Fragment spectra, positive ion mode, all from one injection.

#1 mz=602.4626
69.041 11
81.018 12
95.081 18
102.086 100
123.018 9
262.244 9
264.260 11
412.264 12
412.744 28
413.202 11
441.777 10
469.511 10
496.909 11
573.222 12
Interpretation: Unassigned. Observed at 50.3 min.

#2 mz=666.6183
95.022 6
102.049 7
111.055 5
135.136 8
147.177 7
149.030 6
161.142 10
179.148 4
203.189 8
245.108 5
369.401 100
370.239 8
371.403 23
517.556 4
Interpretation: Composition C45H80NO2+; not identified further. This scan alone may not settle the call. Some main peaks are unassigned, so the spectrum may be mixed. Observed at 50.3 min.

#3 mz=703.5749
101.992 3
125.014 3
184.051 100
185.106 12 C12H13N2+
186.108 7
285.302 2
419.902 2
510.392 2
510.862 4
512.780 3
539.786 3
571.992 3
627.468 3
654.371 2
Interpretation: Ion formula probably C39H80N2O6P+. Estimated probability 0.85. Observed at 50.3 min.

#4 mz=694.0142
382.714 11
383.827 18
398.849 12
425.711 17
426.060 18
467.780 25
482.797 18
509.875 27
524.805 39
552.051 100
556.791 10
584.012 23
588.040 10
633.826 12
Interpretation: Likely inorganic or metal-containing ion. Estimated probability 0.65. Observed at 50.4 min.

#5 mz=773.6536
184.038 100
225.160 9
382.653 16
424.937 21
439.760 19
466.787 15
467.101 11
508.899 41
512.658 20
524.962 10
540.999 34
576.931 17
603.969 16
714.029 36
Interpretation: Ion formula probably C44H90N2O6P+. Some main peaks are unassigned, so the spectrum may be mixed. Observed at 50.4 min.

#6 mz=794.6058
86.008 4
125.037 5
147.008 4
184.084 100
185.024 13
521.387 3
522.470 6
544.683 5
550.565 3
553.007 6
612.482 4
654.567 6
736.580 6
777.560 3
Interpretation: Ion formula probably C46H85NO7P+. Some main peaks are unassigned, so the spectrum may be mixed. Observed at 50.3 min.

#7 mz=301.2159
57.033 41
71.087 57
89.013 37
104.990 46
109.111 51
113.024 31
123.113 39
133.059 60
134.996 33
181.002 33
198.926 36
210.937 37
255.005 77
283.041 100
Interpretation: No confident match or formula. Observed at 50.3 min.

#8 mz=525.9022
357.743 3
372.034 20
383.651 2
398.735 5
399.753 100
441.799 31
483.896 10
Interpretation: Likely inorganic or metal-containing ion. Estimated probability 0.65. Observed at 50.3 min.

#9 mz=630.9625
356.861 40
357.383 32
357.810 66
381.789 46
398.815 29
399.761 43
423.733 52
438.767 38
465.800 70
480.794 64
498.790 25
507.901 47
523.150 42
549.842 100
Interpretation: Likely inorganic or metal-containing ion. Estimated probability 0.65. Observed at 50.3 min.

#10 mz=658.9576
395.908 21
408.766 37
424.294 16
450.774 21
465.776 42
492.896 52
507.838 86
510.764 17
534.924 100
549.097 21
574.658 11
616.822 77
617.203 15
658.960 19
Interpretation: Likely inorganic or metal-containing ion. Estimated probability 0.65. Observed at 50.3 min.

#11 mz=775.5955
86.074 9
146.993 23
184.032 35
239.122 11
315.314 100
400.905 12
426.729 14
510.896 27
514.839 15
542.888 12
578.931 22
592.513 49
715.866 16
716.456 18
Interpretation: Ion formula probably C42H84N2O8P+. Observed at 50.3 min.

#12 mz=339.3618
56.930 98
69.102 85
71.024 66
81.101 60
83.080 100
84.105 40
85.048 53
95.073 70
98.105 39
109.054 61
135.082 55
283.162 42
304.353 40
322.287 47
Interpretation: Unassigned. Observed at 50.3 min.

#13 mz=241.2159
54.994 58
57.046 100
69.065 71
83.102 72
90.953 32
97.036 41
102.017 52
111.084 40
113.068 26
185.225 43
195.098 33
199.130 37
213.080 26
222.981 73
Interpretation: Unassigned. Observed at 50.3 min.

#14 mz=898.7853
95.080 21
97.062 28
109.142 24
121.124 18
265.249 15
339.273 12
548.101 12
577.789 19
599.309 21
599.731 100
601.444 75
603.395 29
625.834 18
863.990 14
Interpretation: Ion formula probably C57H104NO6+. Some main peaks are unassigned, so the spectrum may be mixed. Observed at 50.3 min.

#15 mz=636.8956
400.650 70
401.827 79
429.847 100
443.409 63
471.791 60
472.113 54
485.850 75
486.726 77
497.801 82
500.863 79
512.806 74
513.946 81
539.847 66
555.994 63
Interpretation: Likely inorganic or metal-containing ion. Estimated probability 0.65. Observed at 50.3 min.

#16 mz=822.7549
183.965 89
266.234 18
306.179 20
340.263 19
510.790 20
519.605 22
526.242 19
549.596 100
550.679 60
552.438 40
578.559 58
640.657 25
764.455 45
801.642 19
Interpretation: Ion formula probably C51H100NO6+. Some main peaks are unassigned, so the spectrum may be mixed. Observed at 50.4 min.

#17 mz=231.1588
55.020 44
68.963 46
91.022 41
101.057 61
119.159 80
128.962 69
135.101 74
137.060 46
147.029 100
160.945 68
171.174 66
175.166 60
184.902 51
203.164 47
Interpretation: Losses from the precursor: CO to 203.164. Observed at 50.3 min.

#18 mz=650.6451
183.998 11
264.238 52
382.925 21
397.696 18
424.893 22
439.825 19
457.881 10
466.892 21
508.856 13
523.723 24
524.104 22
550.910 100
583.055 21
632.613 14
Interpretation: Ion formula probably C42H84NO3+. Some main peaks are unassigned, so the spectrum may be mixed. Observed at 50.4 min.

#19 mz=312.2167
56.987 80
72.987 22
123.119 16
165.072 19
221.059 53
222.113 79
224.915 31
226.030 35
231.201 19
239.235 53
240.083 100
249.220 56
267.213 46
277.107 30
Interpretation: Ion formula probably C17H30NO4+. Some main peaks are unassigned, so the spectrum may be mixed. Observed at 50.3 min.

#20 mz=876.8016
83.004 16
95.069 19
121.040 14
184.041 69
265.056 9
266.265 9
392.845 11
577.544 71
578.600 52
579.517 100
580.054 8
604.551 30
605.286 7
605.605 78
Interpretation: Ion formula probably C55H106NO6+. Observed at 50.4 min.

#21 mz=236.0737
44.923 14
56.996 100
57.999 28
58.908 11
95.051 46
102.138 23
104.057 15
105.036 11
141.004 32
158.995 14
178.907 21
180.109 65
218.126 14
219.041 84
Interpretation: Ion formula probably C12H14NO2S+. The call may need more than this one scan. Observed at 50.3 min.

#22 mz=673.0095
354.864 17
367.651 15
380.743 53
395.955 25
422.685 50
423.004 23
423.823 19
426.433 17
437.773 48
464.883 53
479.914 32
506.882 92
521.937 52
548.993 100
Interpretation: Likely inorganic or metal-containing ion. Estimated probability 0.65. Observed at 50.3 min.

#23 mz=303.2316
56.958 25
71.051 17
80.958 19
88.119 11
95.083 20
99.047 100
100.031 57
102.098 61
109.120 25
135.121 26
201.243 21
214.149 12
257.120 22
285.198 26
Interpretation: Ion formula probably C20H31O2+. Some main peaks are unassigned, so the spectrum may be mixed. Observed at 50.3 min.

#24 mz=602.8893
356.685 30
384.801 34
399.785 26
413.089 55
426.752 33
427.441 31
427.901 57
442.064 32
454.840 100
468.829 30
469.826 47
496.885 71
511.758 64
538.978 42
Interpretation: Likely inorganic or metal-containing ion. Estimated probability 0.65. Observed at 50.4 min.

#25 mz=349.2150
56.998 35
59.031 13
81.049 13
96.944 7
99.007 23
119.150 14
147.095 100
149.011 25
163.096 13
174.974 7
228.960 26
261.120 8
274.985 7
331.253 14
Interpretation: No annotation. Observed at 50.3 min.

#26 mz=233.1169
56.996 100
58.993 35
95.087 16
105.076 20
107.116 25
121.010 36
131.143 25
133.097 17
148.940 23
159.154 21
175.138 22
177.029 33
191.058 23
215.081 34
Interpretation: Unassigned. Observed at 50.3 min.

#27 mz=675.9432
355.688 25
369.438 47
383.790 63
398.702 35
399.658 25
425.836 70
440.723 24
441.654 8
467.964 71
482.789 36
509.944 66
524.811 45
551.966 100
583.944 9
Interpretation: Likely inorganic or metal-containing ion. Estimated probability 0.65. Observed at 50.3 min.

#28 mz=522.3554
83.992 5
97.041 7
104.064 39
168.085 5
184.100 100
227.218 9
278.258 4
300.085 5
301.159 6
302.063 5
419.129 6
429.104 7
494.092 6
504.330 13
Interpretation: Ion formula probably C26H53NO7P+. Class: Glycerophospholipids. Estimated probability 0.81. Observed at 50.3 min.

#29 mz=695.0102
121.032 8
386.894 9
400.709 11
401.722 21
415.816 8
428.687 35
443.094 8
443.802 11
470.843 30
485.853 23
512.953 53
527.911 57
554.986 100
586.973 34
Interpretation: Likely inorganic or metal-containing ion. Estimated probability 0.65. Observed at 50.4 min.

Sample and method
Sample origin: Homo sapiens
Instrument: Orbitrap Eclipse
Sample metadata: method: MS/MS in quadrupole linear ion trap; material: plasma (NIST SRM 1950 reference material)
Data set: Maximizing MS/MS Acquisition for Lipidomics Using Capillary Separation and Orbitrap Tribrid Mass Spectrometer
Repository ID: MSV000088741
